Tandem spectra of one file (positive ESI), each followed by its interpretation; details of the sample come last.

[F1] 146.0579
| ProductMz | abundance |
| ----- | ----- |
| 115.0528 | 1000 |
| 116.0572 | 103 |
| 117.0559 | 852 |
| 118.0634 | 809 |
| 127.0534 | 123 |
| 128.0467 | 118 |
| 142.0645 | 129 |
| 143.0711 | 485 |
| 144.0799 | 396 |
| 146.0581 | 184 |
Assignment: Ion formula probably C9H8NO+. This scan alone may not settle the call. It comes off at 1.7 min.

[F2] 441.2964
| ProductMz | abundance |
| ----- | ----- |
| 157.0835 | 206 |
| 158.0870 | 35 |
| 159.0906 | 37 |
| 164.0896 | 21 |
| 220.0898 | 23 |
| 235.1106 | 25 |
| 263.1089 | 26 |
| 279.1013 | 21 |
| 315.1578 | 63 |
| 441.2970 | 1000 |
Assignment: Ion formula probably C26H42NaO4+. This spectrum alone may not be enough to confirm it. It comes off at 1.5 min.

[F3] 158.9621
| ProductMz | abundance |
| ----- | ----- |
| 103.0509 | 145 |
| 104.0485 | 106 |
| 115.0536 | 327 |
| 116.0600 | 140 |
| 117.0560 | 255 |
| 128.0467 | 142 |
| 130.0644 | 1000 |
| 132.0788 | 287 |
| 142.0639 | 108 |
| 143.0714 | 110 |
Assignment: No confident formula. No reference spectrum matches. It comes off at 1.6 min.

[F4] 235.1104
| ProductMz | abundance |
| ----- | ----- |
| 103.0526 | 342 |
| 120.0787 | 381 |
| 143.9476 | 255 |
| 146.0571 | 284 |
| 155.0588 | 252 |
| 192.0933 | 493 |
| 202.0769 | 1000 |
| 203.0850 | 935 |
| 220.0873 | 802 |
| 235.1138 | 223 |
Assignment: Ion formula probably C17H15O+. Much of the strong signal is not assigned to this ion. It comes off at 1.6 min.

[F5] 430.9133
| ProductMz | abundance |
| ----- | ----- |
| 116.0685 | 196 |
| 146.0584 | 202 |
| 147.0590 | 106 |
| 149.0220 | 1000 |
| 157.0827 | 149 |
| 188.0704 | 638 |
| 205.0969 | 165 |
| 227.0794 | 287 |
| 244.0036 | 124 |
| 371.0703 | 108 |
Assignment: By mass alone: 116.0685 C5H10NO2+. No confident formula. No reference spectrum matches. It comes off at 1.6 min.

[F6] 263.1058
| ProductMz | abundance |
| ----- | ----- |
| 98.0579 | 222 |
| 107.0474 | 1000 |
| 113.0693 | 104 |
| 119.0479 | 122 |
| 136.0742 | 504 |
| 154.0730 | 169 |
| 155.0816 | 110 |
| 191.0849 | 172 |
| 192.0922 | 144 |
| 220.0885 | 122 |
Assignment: Ion formula probably C18H15O2+. Another ion of the same compound would help confirm this. Confidence 0.53. It comes off at 1.6 min.
Annotated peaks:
  191.0849 C15H11+
  119.0479 C8H7O+
  107.0474 C7H7O+

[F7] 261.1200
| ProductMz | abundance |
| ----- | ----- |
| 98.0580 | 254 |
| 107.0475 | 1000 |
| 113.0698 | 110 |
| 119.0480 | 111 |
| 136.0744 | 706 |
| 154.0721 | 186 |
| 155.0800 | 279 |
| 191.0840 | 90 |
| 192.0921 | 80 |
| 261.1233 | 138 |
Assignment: [M+H]+ of C14H16N2O3; probably cyclo(tyrosyl-prolyl), O=C1NC(Cc2ccc(O)cc2)C(=O)N2CCCC12 or a near isomer. Likely class: Carboxylic acids and derivatives. Confidence 0.86. It comes off at 2.2 min.
Annotated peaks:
  261.1233 C14H17N2O3+ (precursor)
  155.0800 C7H11N2O2+
  136.0744 C8H10NO+
  119.0480 C8H7O+
  113.0698 C5H9N2O+
  107.0475 C7H7O+
  98.0580 C5H8NO+
Structure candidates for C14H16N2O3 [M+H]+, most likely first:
  cyclo(tyrosyl-prolyl), O=C1NC(Cc2ccc(O)cc2)C(=O)N2CCCC12 (0.86)
  O=C1NC2CCCN(C2=O)C1Cc1ccc(O)cc1 (0.04)
  something else (0.10)

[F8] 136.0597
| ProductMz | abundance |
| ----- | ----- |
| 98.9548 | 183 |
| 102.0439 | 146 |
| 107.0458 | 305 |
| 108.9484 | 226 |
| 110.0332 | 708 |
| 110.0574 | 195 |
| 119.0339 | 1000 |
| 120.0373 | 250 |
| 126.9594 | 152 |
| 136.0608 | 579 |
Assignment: Ion formula probably C4H10NO4+. This scan alone may not settle the call. Much of the strong signal is not assigned to this ion. It comes off at 3.4 min.

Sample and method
Source: Xenorhabdus
Mass spectrometer: impact
Preparation in this study: Bacterial culture extracts analysed by UPLC-HRMS on a Bruker impact QTOF instrument.
Study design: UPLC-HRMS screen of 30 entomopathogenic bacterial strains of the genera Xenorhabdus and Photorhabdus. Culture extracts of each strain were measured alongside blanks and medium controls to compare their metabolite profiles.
Study: Xenorhabdus Photorhabdus GoetheUni
Keywords: Xenorhabdus, Photorhabus
